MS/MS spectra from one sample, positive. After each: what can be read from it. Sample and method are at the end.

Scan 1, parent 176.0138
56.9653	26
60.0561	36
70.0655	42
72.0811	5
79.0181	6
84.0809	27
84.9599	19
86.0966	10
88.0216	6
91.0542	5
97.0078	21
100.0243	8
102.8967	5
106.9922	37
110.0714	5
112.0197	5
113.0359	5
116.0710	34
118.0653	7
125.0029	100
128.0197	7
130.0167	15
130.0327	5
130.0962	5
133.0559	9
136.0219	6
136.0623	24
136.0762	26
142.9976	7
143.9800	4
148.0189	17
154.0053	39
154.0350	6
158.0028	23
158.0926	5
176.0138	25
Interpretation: Neutral losses: H2O to 158.0028, CO to 148.0189. Observed at 0.4 min.

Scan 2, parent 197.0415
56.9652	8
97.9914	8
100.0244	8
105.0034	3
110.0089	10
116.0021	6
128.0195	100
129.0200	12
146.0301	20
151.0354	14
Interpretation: Likely magnesium adduct ion: MgC6H9N2O4+. Confidence 0.82. Observed at 0.4 min.

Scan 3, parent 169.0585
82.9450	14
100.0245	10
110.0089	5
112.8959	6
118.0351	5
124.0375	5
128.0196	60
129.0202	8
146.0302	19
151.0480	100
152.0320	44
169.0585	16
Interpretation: Likely Glutamine, NC(=O)CCC(N)C(=O)O (C5H10N2O3, [M+Na]+). Likely class: Carboxylic acids and derivatives. Confidence 0.88. Observed at 0.5 min.
Chance of each structure for C5H10N2O3 [M+Na]+: Glutamine, NC(=O)CCC(N)C(=O)O, p=88%; other, p=12%
Peak assignments: 169.0585 C5H10N2NaO3+ precursor; 152.0320 C5H7NNaO3+ loss of NH3; 151.0480 C5H8N2NaO2+ loss of H2O; 124.0375 C4H7NNaO2+ loss of CH3NO

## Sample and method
Organism: Staphylococcus aureus
Acquired on: Q Exactive
Study design: Exometabolomics of Staphylococcus aureus USA300 grown in two media, RPMI with 10% LB and cation-adjusted Mueller-Hinton broth.
Preparation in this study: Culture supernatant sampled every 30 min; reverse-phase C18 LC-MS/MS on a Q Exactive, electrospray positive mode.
Medium: RPMI + 10% LB
Method: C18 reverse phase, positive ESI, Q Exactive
Strain: USA300
Material: culture supernatant
Time: 60 min
Project: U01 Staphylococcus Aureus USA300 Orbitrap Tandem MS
